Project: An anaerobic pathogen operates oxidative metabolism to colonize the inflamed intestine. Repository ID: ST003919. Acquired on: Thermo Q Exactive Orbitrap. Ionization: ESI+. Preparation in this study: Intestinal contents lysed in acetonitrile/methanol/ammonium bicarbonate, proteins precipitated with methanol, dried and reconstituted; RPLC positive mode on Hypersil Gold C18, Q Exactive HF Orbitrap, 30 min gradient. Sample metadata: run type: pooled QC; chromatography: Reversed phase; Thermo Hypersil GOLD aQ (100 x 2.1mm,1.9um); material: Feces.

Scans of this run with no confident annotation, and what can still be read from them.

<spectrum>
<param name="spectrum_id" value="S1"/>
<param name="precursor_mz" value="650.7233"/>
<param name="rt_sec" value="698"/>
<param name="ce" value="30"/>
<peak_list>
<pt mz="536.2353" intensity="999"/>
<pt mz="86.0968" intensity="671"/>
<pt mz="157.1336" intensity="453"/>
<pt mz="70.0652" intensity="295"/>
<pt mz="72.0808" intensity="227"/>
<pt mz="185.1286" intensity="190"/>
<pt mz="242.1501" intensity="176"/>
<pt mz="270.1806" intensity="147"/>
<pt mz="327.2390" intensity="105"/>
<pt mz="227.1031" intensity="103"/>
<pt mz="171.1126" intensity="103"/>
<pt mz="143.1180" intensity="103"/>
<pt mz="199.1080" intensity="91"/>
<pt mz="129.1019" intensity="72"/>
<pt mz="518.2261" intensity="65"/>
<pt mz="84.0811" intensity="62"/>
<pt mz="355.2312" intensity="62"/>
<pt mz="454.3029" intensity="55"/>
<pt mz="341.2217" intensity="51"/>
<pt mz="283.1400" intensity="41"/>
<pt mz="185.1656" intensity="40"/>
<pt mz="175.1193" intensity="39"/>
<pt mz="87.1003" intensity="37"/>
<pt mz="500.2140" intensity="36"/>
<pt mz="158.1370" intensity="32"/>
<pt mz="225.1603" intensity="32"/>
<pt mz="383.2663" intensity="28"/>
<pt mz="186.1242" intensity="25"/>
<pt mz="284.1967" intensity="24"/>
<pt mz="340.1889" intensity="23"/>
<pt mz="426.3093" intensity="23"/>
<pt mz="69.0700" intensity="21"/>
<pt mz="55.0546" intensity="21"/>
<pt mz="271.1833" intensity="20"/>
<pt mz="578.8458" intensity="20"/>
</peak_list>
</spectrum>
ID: Low-mass fragments fit 171.1126 C8H15N2O2+, 157.1336 C8H17N2O+, 86.0968 C5H12N+, 72.0808 C4H10N+, 70.0652 C4H8N+. Often a marker: 86.0968 (leucine or isoleucine immonium), 70.0652 (proline immonium); isomers are possible. The spectrum may be mixed.

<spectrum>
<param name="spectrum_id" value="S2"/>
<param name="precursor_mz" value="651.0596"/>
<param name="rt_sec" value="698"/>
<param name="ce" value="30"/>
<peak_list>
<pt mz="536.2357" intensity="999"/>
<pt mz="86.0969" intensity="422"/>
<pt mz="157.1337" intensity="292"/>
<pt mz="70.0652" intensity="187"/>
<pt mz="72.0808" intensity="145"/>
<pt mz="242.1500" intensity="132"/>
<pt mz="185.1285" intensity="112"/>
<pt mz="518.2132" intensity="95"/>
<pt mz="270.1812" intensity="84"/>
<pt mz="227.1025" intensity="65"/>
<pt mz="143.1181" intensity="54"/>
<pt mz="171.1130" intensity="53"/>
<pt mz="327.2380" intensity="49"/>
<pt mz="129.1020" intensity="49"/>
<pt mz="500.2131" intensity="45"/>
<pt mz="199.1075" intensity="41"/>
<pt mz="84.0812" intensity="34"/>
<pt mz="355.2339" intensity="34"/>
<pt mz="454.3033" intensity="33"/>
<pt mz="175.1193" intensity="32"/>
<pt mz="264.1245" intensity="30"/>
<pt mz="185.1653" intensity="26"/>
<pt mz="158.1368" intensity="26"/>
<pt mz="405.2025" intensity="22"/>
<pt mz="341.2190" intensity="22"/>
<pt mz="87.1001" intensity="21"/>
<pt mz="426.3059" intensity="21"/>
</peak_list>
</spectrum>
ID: Low-mass fragments fit 157.1337 C8H17N2O+, 143.1181 C7H15N2O+, 86.0969 C5H12N+, 72.0808 C4H10N+, 70.0652 C4H8N+. Often a marker: 86.0969 (leucine or isoleucine immonium), 70.0652 (proline immonium); isomers are possible. The spectrum may be mixed.

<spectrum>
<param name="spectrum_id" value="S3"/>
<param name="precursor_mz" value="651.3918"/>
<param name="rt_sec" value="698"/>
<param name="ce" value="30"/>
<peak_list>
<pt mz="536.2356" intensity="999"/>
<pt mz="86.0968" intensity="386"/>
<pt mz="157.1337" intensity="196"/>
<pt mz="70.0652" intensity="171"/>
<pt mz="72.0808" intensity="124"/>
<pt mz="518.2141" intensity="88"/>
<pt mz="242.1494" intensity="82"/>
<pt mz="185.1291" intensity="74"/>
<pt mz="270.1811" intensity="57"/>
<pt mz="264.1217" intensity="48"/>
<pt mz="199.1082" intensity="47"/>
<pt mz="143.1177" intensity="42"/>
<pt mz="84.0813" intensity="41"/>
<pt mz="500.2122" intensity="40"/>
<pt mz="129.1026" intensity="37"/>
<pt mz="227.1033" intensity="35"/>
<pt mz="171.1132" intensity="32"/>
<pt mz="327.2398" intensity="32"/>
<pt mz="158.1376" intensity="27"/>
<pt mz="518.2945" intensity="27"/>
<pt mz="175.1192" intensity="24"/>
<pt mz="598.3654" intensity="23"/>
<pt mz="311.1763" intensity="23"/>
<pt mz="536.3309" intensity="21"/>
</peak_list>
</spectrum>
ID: Low-mass fragments fit 157.1337 C8H17N2O+, 86.0968 C5H12N+, 72.0808 C4H10N+, 70.0652 C4H8N+. Often a marker: 86.0968 (leucine or isoleucine immonium), 70.0652 (proline immonium); isomers are possible. The spectrum may be mixed.

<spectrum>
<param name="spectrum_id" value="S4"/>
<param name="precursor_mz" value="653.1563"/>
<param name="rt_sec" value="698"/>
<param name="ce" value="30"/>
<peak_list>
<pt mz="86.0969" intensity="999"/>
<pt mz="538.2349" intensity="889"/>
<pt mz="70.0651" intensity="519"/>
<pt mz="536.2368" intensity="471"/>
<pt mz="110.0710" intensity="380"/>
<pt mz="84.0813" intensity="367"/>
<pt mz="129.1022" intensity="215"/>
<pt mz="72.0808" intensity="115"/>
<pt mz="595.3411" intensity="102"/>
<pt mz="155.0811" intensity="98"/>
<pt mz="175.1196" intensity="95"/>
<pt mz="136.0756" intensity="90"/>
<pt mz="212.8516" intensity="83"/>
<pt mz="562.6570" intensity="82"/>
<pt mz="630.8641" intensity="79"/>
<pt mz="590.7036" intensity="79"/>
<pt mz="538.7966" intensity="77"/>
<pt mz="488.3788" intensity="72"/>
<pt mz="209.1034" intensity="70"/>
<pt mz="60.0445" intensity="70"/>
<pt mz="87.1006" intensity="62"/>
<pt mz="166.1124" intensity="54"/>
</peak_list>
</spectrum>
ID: Low-mass fragments fit 129.1022 C6H13N2O+, 110.0710 C5H8N3+, 86.0969 C5H12N+, 84.0813 C5H10N+, 70.0651 C4H8N+. Often a marker: 110.0710 (histidine immonium), 86.0969 (leucine or isoleucine immonium), 84.0813 (lysine or pipecolate immonium); isomers are possible.

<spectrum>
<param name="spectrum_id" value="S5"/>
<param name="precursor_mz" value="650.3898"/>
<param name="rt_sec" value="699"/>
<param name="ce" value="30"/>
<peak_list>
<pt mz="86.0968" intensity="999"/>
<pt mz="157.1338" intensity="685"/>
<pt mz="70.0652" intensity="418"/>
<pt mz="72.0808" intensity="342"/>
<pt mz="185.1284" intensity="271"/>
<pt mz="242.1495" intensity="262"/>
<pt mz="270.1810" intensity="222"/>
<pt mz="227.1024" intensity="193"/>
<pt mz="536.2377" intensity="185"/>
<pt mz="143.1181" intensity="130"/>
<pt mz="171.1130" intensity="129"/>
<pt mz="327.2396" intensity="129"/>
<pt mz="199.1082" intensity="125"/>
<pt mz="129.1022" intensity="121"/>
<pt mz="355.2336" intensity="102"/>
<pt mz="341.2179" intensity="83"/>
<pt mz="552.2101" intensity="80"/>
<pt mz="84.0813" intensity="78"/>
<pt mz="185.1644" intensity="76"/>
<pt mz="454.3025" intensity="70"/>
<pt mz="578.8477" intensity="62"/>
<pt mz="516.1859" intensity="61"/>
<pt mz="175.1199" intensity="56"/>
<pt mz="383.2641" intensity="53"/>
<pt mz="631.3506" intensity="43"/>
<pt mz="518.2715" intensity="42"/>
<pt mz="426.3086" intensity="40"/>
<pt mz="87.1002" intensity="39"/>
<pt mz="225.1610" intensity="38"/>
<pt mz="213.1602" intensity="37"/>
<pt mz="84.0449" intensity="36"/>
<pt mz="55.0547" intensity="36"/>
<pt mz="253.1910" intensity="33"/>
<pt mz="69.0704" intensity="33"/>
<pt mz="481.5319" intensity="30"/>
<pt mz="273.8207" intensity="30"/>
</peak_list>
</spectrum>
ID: Best ion formula, uncertain: C35H56NO10+. This spectrum alone may not be enough to confirm it. The spectrum may be mixed.

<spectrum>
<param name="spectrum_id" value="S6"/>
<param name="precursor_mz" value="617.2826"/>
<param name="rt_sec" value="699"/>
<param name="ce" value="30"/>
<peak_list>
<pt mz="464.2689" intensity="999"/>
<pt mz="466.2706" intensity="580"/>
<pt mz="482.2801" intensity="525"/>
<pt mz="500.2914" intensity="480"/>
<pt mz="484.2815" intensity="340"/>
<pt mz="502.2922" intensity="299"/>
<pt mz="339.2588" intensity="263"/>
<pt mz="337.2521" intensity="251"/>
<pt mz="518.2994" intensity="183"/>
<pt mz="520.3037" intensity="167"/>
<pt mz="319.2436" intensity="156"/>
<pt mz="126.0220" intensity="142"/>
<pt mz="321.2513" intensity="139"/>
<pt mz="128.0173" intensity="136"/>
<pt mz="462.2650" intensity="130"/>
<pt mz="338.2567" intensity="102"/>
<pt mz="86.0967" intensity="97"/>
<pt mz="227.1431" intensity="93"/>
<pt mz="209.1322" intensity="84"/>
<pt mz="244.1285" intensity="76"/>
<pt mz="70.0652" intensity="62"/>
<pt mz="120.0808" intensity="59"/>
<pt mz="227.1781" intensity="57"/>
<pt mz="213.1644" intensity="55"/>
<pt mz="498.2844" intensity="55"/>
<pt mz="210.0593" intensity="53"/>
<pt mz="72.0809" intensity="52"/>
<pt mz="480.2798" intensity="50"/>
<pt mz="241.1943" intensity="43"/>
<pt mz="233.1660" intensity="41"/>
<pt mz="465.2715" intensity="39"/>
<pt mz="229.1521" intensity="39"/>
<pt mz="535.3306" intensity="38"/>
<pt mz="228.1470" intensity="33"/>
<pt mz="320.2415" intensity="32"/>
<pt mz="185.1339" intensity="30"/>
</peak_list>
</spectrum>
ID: Low-mass fragments fit 120.0808 C8H10N+, 86.0967 C5H12N+, 72.0809 C4H10N+, 70.0652 C4H8N+.

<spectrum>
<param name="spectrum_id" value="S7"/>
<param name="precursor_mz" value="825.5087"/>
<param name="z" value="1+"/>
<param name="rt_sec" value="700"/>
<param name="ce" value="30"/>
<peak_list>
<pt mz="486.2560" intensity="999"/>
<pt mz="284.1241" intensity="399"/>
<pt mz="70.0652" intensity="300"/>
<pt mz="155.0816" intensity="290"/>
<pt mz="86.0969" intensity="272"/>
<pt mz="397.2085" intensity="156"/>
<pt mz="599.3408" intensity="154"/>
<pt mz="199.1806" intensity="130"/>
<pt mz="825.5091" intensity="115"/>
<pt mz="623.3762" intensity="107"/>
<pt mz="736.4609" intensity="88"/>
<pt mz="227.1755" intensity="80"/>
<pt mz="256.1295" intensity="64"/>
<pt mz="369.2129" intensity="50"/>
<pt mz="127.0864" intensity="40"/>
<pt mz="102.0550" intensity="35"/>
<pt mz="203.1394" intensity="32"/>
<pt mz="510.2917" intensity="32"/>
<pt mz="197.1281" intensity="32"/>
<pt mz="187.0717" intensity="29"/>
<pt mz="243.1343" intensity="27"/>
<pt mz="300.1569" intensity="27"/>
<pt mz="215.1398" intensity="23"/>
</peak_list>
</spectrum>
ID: Best ion formula, uncertain: C39H69N8O11+. (p = 0.77)

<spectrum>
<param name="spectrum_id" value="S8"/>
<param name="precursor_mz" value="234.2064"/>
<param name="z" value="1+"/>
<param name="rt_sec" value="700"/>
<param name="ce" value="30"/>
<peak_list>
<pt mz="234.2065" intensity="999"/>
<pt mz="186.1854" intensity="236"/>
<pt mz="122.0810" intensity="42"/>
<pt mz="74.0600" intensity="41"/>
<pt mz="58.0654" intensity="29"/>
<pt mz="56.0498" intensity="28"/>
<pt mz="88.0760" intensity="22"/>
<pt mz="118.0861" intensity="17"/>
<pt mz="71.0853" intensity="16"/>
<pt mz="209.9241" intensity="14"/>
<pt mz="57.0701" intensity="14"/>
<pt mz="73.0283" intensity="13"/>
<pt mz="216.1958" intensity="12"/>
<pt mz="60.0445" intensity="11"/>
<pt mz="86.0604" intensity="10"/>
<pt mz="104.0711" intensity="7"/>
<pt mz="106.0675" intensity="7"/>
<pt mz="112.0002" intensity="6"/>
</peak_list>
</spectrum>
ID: [M+H]+ of C12H27NO3; best candidate, uncertain: N,N-bis(2-hydroxyethyl)octan-1-amine oxide, CCCCCCCC[N+]([O-])(CCO)CCO. (p = 0.53).
Chance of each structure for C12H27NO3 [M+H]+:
  N,N-bis(2-hydroxyethyl)octan-1-amine oxide, CCCCCCCC[N+]([O-])(CCO)CCO 53%
  CCCCC(CC)C[N+]([O-])(CCO)CCO (in silico) 3%
  something else 44%
